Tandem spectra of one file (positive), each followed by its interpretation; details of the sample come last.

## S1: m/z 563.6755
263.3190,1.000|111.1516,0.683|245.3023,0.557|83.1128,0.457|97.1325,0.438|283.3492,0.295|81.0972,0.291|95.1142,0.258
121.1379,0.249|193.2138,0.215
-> Unassigned. Observed at 9.4 min.

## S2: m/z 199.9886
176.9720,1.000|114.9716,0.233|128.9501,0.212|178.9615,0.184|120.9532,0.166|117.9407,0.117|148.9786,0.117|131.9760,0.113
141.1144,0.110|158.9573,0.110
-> Reads as inorganic or metal-containing ion. A better scan would help confirm this. Observed at 12.7 min.

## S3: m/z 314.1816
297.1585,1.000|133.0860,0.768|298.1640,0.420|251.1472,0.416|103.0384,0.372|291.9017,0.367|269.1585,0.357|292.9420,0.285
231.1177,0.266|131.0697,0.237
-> Neutral losses: CH3NO to 269.1585. Small ions: 103.0384 C4H7O3+. Observed at 1.3 min.

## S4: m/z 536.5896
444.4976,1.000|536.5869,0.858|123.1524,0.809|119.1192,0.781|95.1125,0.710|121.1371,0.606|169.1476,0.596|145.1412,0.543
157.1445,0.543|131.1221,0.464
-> Not annotated. Observed at 10.0 min.

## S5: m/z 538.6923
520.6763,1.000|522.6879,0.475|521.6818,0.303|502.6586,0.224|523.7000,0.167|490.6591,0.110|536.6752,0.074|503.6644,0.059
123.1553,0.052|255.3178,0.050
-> Reads as inorganic or metal-containing ion. Observed at 9.0 min.

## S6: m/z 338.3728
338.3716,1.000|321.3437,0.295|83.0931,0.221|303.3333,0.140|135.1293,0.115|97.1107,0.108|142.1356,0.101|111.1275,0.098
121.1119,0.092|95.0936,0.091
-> No annotation. Observed at 7.5 min.

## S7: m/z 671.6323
283.2642,1.000 (C18H35O2+)|371.3644,0.658 (C27H47+)|149.1334,0.593|123.1173,0.522 (C9H15+)|95.0862,0.461 (C7H11+)|109.1018,0.398 (C8H13+)|247.2426,0.342 (C18H31+)|83.0862,0.317 (C6H11+)
265.2502,0.278|135.1177,0.256
-> Tentative composition C45H83O3+. Observed at 12.0 min.
Ranked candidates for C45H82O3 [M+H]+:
  CCCCCCC(O)CCCCCCCCCCC(=O)OC1CCC2(C)C(CCC3C2CCC2(C)C(C(C)CCCC(C)C)CCC32)C1, p=9%
  CCCCCCC(O)CCCCCCCCCCC(=O)OCC(C)CCCC(C)C1CCC2C3CCC4CCCCC4(C)C3CCC12C (in silico), p=4%
  other, p=87%

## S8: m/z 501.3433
283.2642,1.000 (C18H35O2+)|89.0607,0.269|133.0860,0.197|95.0868,0.175|284.2654,0.151|261.2551,0.147|81.0701,0.107 (C6H9+)|177.1130,0.095
83.0871,0.081|109.1027,0.078
-> Tentative composition C27H49O8+. This ion alone may not settle the call. Observed at 5.8 min.

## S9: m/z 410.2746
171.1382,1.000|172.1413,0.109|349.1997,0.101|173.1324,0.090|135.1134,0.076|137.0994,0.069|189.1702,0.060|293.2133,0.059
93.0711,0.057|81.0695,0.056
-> Small ions: 173.1324 C13H17+, 171.1382 C10H19O2+, 81.0695 C6H9+. Observed at 3.9 min.

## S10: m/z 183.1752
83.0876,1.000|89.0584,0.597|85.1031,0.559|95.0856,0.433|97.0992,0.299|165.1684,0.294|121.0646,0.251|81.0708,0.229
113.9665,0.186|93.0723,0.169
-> Tentative composition C12H23O+. Much of the strong signal is not assigned to this ion. Observed at 5.1 min.

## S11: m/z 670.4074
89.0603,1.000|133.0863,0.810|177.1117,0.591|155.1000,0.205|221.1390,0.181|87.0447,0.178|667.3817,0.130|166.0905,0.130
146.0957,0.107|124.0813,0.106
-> Small ions: 146.0957 C10H12N+, 133.0863 C6H13O3+, 89.0603 C4H9O2+, 87.0447 C4H7O2+. Observed at 2.8 min.

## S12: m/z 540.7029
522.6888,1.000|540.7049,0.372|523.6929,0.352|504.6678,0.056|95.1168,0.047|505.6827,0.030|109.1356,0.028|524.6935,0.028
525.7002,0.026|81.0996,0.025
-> Reads as inorganic or metal-containing ion. Observed at 9.3 min.

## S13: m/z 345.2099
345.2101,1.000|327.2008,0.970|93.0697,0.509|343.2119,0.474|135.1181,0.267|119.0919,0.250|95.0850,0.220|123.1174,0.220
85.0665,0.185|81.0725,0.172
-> Small ions: 123.1174 C9H15+, 95.0850 C7H11+, 93.0697 C7H9+. Observed at 3.8 min.

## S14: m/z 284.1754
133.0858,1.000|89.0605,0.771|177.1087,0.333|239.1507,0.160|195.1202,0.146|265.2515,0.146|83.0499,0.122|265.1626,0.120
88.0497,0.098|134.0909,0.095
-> Small ions: 89.0605 C4H9O2+, 83.0499 C5H7O+. Observed at 1.4 min.

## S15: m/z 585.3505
215.1283,1.000 (C11H19O4+)|89.0608,0.420|133.0862,0.303 (C6H13O3+)|303.1824,0.179|177.1135,0.136|259.1526,0.129 (C13H23O5+)|197.1177,0.122 (C11H17O3+)|216.1342,0.120
347.2098,0.092|87.0448,0.090 (C4H7O2+)
-> C27H53O13+; most likely C27H52O13 as [M+H]+. No structure assigned. Observed at 2.9 min.
Ranked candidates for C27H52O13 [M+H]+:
  O=C(O)CCCCCCCC(=O)OCCOCCOCCOCCOCCOCCOCCOCCOCCO (in silico), p=9%
  O=C(CCCCCCCC(=O)OCCOCCOCCOCCOCCO)OCCOCCOCCOCCO (in silico), p=8%
  other, p=83%

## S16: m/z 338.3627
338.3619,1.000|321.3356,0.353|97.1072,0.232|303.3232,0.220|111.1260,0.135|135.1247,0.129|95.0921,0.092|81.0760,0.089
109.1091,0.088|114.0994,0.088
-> Neutral losses: NH3 to 321.3356. Observed at 7.5 min.

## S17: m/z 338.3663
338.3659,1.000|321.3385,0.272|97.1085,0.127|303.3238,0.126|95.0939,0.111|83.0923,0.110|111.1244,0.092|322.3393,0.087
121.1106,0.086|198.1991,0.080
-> Neutral losses: NH3 to 321.3385. Observed at 7.5 min.

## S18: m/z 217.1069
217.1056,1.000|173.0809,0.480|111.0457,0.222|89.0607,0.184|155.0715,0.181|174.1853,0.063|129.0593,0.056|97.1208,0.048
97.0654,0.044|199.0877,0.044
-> Tentative composition C10H17O5+. The call may need more than this one scan. Observed at 2.2 min.

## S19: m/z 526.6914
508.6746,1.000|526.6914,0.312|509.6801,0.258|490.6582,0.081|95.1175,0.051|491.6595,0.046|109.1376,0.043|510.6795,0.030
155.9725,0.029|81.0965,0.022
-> Reads as inorganic or metal-containing ion. Observed at 8.8 min.

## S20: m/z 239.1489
89.0596,1.000 (C4H9O2+)|133.0856,0.729 (C6H13O3+)|239.1497,0.449 (C10H23O6+ precursor)|177.1155,0.133|151.1001,0.101|195.1223,0.080 (C8H19O5+)|220.0955,0.075|90.0629,0.073
122.1056,0.062|107.0703,0.059 (C4H11O3+)
-> C10H23O6+; most likely C10H22O6 as [M+H]+. No structure assigned. A better scan would help confirm this. Observed at 0.7 min.
Ranked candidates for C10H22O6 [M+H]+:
  pentaethylene glycol, OCCOCCOCCOCCOCCO, p=42%
  other, p=58%

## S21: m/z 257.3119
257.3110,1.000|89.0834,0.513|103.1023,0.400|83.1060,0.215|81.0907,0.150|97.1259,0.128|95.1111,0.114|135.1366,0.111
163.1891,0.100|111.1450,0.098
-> Not annotated. Observed at 6.6 min.

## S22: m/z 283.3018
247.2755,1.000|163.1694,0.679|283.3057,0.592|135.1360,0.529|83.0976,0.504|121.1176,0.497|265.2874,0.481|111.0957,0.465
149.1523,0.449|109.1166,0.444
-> Unknown. Observed at 6.7 min.

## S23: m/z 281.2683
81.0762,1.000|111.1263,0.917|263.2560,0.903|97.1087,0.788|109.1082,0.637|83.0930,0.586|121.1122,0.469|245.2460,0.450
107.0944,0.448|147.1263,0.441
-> Neutral losses: 2 H2O to 245.2460. Observed at 6.3 min.

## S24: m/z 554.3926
227.2012,1.000 (C14H27O2+)|228.2043,0.149|554.3896,0.106 (C27H56NO10+ precursor)|255.2314,0.051 (C16H31O2+)|205.1075,0.032|89.0600,0.026|177.1142,0.023|551.3204,0.022
-> C27H56NO10+; most likely C27H52O10 as [M+NH4]+. No structure assigned. Observed at 5.2 min.

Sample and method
Sample origin: Homo sapiens
Mass spectrometer: maXis
Preparation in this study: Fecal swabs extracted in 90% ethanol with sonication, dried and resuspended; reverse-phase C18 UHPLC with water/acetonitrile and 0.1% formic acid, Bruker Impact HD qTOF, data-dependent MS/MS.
Extract: 90% ethanol
Material: feces (swab extract)
Title: AMG 500 09202016
Keywords: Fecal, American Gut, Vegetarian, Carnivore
